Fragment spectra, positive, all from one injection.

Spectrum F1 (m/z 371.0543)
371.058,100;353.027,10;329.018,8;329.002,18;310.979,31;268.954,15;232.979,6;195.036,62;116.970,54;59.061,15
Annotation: Likely metal adduct ion. This scan alone may not settle the call. Observed at 5.2 min.

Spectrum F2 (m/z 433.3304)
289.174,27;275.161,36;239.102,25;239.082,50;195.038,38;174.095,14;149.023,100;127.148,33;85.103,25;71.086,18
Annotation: Ion C27H45O4+, likely [M+H]+ of C27H44O4; structure open. Observed at 5.2 min.

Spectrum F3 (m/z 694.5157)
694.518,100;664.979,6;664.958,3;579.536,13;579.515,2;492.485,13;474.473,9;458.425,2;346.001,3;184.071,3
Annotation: Tentative composition C38H73NNaO8+. This scan alone may not settle the call. Observed at 5.2 min.

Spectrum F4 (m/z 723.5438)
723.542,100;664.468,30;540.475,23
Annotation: Tentatively the lipid SM 34:2;O2 (C39H77N2O6P, [M+Na]+). Observed at 5.3 min.
Peaks: m/z 664.468 C36H68NNaO6P+ (loss of C3H9N); m/z 723.542 C39H77N2NaO6P+ (precursor)

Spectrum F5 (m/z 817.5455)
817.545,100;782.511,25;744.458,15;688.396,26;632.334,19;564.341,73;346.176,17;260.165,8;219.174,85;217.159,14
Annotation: Ion C48H73N4O7+, likely [M+NH4]+ of C48H69N3O7; structure open. Class: Benzene and substituted derivatives. Observed at 5.4 min.
Chance of each structure for C48H69N3O7 [M+NH4]+: CC(C)(C)c1cc(Cn2c(=O)n(Cc3cc(C(C)(C)C)c(O)c(C(C)(C)C)c3)c(=O)n(C(O)c3cc(C(C)(C)C)c(O)c(C(C)(C)C)c3)c2=O)cc(C(C)(C)C)c1O (in silico) 0.12; CC(C)(C)c1cc(Cn2c(=O)n(Cc3cc(C(C)(C)C)c(O)c(C(C)(C)C)c3)c(=O)n(Cc3cc(C(C)(C)C)c(O)c(C(C)(C)CO)c3)c2=O)cc(C(C)(C)C)c1O (in silico) 0.04; other 0.84
Peaks: m/z 217.159 C15H21O+; m/z 219.174 C15H23O+; m/z 260.165 C16H22NO2+; m/z 346.176 C18H24N3O4+; m/z 564.341 C33H46N3O5+; m/z 632.334 C36H46N3O7+; m/z 688.396 C40H54N3O7+; m/z 744.458 C44H62N3O7+ (loss of C4H11N); m/z 782.511 C48H68N3O6+ (loss of H2O + NH3); m/z 817.545 C48H73N4O7+ (precursor)

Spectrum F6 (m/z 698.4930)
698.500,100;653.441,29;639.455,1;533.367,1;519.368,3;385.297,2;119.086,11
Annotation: Mass differences fit C2H7N to 653.441. Fragments with one fitting formula: 119.086 C9H11+. Ranked ion formulas (unconfirmed): C35H73NO10P+, score 0.11. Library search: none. Observed at 5.5 min.

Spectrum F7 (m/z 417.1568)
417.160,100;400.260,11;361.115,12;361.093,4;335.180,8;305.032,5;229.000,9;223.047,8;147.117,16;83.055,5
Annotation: The ion is C19H31O6P2+. This scan alone may not settle the call. Observed at 5.5 min.

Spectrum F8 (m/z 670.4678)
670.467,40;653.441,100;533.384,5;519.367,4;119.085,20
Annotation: Ion C40H64NO7+, likely [M+NH4]+ of C40H60O7; structure open. Observed at 5.5 min.
Chance of each structure for C40H60O7 [M+NH4]+: CCCCCCCCCCCCCCCCCC(=O)OCC(O)C1OC(c2ccc(C)cc2)OC2COC(c3ccc(C)cc3)OC21 0.30; CCCCCCCCCCCCCCCCCC(=O)OCC(O)C1OC(c2ccc(C)c(C)c2)OC2COC(c3ccccc3)OC21 (in silico) 0.03; CCCCCCCCCCCCCCCC(=O)OCC(O)C1OC(c2ccc(CC)cc2)OC2COC(c3ccc(CC)cc3)OC21 (in silico) 0.03; other 0.64
Peaks: m/z 119.085 C9H11+; m/z 519.367 C31H51O6+; m/z 533.384 C32H53O6+; m/z 653.441 C40H61O7+ (loss of NH3); m/z 670.467 C40H64NO7+ (precursor)

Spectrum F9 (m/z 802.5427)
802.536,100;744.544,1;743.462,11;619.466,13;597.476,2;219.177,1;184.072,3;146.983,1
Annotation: No formula scored well. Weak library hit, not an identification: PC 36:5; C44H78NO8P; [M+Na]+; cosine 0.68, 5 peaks. Observed at 5.6 min.

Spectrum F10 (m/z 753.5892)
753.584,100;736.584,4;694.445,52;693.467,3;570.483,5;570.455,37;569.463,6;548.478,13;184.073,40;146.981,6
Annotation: Tentative composition C43H82N2O6P+. Observed at 5.7 min.
Peaks: m/z 184.073 C5H15NO4P+; m/z 548.478 C31H67NO4P+; m/z 569.463 C29H66N2O6P+; m/z 753.584 C43H82N2O6P+ (precursor)

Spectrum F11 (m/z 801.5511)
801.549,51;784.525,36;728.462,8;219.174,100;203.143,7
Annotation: [M+NH4]+ of C48H69N3O6; best candidate, uncertain: Irganox 3114, CC(C)(C)c1cc(Cn2c(=O)n(Cc3cc(C(C)(C)C)c(O)c(C(C)(C)C)c3)c(=O)n(Cc3cc(C(C)(C)C)c(O)c(C(C)(C)C)c3)c2=O)cc(C(C)(C)C)c1O. Class: Benzene and substituted derivatives. Observed at 5.7 min.
Chance of each structure for C48H69N3O6 [M+NH4]+: Irganox 3114, CC(C)(C)c1cc(Cn2c(=O)n(Cc3cc(C(C)(C)C)c(O)c(C(C)(C)C)c3)c(=O)n(Cc3cc(C(C)(C)C)c(O)c(C(C)(C)C)c3)c2=O)cc(C(C)(C)C)c1O 0.66; other 0.34
Peaks: m/z 203.143 C14H19O+; m/z 219.174 C15H23O+; m/z 728.462 C44H62N3O6+ (loss of C4H11N); m/z 784.525 C48H70N3O6+ (loss of NH3); m/z 801.549 C48H73N4O6+ (precursor)

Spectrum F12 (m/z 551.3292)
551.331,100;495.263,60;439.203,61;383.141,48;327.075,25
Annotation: Ion C34H48O4P+, likely [M+H]+ of C34H47O4P; structure open. This scan alone may not settle the call. Observed at 5.7 min.
Chance of each structure for C34H47O4P [M+H]+: bis(2,4-ditert-butylphenyl) phenyl phosphate, CC(C)(C)c1ccc(OP(=O)(Oc2ccccc2)Oc2ccc(C(C)(C)C)cc2C(C)(C)C)c(C(C)(C)C)c1 0.44; other 0.56
Peaks: m/z 383.141 C22H24O4P+; m/z 439.203 C26H32O4P+; m/z 495.263 C30H40O4P+ (loss of C4H8); m/z 551.331 C34H48O4P+ (precursor)

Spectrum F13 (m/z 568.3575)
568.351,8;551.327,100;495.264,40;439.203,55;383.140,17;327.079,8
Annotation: Ion C34H51NO4P+, likely [M+NH4]+ of C34H47O4P; structure open. Observed at 5.7 min.
Chance of each structure for C34H47O4P [M+NH4]+: bis(2,4-ditert-butylphenyl) phenyl phosphate, CC(C)(C)c1ccc(OP(=O)(Oc2ccccc2)Oc2ccc(C(C)(C)C)cc2C(C)(C)C)c(C(C)(C)C)c1 0.22; CC(C)(C)c1ccc(OP(=O)(Oc2ccc(C(C)(C)C)cc2)Oc2ccc(C(C)(C)C)cc2C(C)(C)C)cc1 (in silico) 0.12; other 0.66
Peaks: m/z 327.079 C18H16O4P+; m/z 383.140 C22H24O4P+; m/z 439.203 C26H32O4P+; m/z 495.264 C30H40O4P+ (loss of C4H11N); m/z 551.327 C34H48O4P+ (loss of NH3); m/z 568.351 C34H51NO4P+ (precursor)

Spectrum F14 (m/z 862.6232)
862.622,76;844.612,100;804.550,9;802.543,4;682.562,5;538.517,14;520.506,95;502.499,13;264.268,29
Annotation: Tentatively the lipid Hex2Cer 34:1;O2 (C46H87NO13, [M+H]+). Observed at 5.9 min.
Peaks: m/z 264.268 C18H34N+; m/z 502.499 C34H64NO+; m/z 520.506 C34H66NO2+; m/z 538.517 C34H68NO3+; m/z 682.562 C40H76NO7+; m/z 804.550 C42H78NO13+ (loss of C4H10); m/z 844.612 C46H86NO12+ (loss of H2O); m/z 862.622 C46H88NO13+ (precursor)

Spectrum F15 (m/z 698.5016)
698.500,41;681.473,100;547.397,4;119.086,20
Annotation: Mass differences fit NH3 to 681.473. Fragments with one fitting formula: 119.086 C9H11+. Ranked ion formulas (unconfirmed): C42H68NO7+, score 0.32; C39H72NO7S+, score 0.09. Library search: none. Observed at 6.2 min.

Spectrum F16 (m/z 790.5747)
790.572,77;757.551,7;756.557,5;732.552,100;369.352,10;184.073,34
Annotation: Tentatively the lipid PC O-38:7 (C46H80NO7P, [M+H]+). This scan alone may not settle the call. Observed at 6.2 min.
Peaks: m/z 184.073 C5H15NO4P+; m/z 369.352 C27H45+; m/z 790.572 C46H81NO7P+ (precursor)

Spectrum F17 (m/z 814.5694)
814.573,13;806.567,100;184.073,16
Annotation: Tentative composition C46H82NNaO7P+. Another ion of the same compound would help confirm this. Much of the strong signal is not assigned to this ion. Observed at 6.2 min.

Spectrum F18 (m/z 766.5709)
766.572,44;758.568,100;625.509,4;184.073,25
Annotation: The ion is C44H81NO7P+. Much of the strong signal is not assigned to this ion. Observed at 6.4 min.

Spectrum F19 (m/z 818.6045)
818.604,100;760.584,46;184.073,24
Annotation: Ion C48H85NO7P+, likely [M+H]+ of C48H84NO7P; structure open. Observed at 6.7 min.
Peaks: m/z 184.073 C5H15NO4P+; m/z 818.604 C48H85NO7P+ (precursor)

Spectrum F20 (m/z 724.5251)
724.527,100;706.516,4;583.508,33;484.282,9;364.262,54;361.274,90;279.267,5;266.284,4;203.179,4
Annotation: Tentatively the lipid PE O-36:5 (C41H74NO7P, [M+H]+). Observed at 6.7 min.
Peaks: m/z 203.179 C15H23+; m/z 266.284 C18H36N+; m/z 279.267 C19H35O+; m/z 361.274 C23H37O3+; m/z 484.282 C25H43NO6P+; m/z 583.508 C39H67O3+; m/z 706.516 C41H73NO6P+ (loss of H2O); m/z 724.527 C41H75NO7P+ (precursor)

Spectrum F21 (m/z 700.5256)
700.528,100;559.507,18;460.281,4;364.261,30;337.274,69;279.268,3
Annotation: Tentatively the lipid PE O-34:3 (C39H74NO7P, [M+H]+). Observed at 6.8 min.
Peaks: m/z 279.268 C19H35O+; m/z 337.274 C21H37O3+; m/z 460.281 C23H43NO6P+; m/z 559.507 C37H67O3+; m/z 700.528 C39H75NO7P+ (precursor)

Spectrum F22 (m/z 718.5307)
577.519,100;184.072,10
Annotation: Tentative composition C39H77NO8P+. Class: Glycerophospholipids. Observed at 6.9 min.
Peaks: m/z 184.072 C5H15NO4P+; m/z 577.519 C37H69O4+

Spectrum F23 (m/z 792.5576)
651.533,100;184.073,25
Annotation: Tentative composition C45H79NO8P+. Observed at 7.0 min.

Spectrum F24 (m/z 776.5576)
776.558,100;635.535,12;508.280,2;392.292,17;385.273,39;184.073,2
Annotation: Tentatively the lipid PE O-40:7 (C45H78NO7P, [M+H]+). Observed at 7.3 min.
Peaks: m/z 184.073 C5H15NO4P+; m/z 392.292 C20H43NO4P+; m/z 508.280 C27H43NO6P+; m/z 776.558 C45H79NO7P+ (precursor)

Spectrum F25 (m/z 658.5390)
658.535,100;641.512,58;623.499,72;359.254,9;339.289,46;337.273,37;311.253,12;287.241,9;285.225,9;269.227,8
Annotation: The ion is C41H72NO5+. Class: Glycerolipids. Observed at 7.4 min.
Peaks: m/z 269.227 C20H29+; m/z 285.225 C20H29O+; m/z 337.273 C21H37O3+; m/z 339.289 C21H39O3+; m/z 641.512 C41H69O5+ (loss of NH3); m/z 658.535 C41H72NO5+ (precursor)

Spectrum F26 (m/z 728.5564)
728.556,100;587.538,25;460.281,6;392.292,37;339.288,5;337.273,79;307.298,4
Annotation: Tentatively the lipid PE O-36:3 (C41H78NO7P, [M+H]+). Observed at 7.4 min.
Peaks: m/z 307.298 C21H39O+; m/z 337.273 C21H37O3+; m/z 339.288 C21H39O3+; m/z 392.292 C20H43NO4P+; m/z 460.281 C23H43NO6P+; m/z 587.538 C39H71O3+; m/z 728.556 C41H79NO7P+ (precursor)

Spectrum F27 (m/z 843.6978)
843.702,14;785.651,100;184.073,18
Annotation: Probably PC O-40:3, C48H92NO7P, as [M+NH4]+. This scan alone may not settle the call. Observed at 7.5 min.
Peaks: m/z 184.073 C5H15NO4P+; m/z 843.702 C48H96N2O7P+ (precursor)

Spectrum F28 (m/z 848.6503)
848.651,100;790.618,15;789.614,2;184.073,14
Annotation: Tentative composition C48H92NNaO7P+. Another ion of the same compound would help confirm this. Observed at 7.6 min.

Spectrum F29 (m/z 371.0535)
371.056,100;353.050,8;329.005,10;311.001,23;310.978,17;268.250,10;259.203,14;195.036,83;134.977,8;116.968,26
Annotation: Likely metal adduct ion. This scan alone may not settle the call. Observed at 7.7 min.

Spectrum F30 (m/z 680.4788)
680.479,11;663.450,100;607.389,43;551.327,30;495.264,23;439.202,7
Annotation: [M+NH4]+ of C42H63O4P; probably Tris(2,4-di-tert-butylphenyl)phosphate, CC(C)(C)c1ccc(OP(=O)(Oc2ccc(C(C)(C)C)cc2C(C)(C)C)Oc2ccc(C(C)(C)C)cc2C(C)(C)C)c(C(C)(C)C)c1 or a near isomer. Observed at 7.7 min.
Chance of each structure for C42H63O4P [M+NH4]+: Tris(2,4-di-tert-butylphenyl)phosphate, CC(C)(C)c1ccc(OP(=O)(Oc2ccc(C(C)(C)C)cc2C(C)(C)C)Oc2ccc(C(C)(C)C)cc2C(C)(C)C)c(C(C)(C)C)c1 0.36; tris(3,5-ditert-butylphenyl) phosphate, CC(C)(C)c1cc(OP(=O)(Oc2cc(C(C)(C)C)cc(C(C)(C)C)c2)Oc2cc(C(C)(C)C)cc(C(C)(C)C)c2)cc(C(C)(C)C)c1 0.04; other 0.60
Peaks: m/z 439.202 C26H32O4P+; m/z 495.264 C30H40O4P+; m/z 551.327 C34H48O4P+; m/z 607.389 C38H56O4P+ (loss of C4H11N); m/z 663.450 C42H64O4P+ (loss of NH3); m/z 680.479 C42H67NO4P+ (precursor)

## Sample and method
Organism or sample type: Homo sapiens
This injection: clinical group: no significant arthralgia, stayed on therapy; treatment: aromatase inhibitor therapy; method: positive mode; material: serum; time: 3 months
Dataset: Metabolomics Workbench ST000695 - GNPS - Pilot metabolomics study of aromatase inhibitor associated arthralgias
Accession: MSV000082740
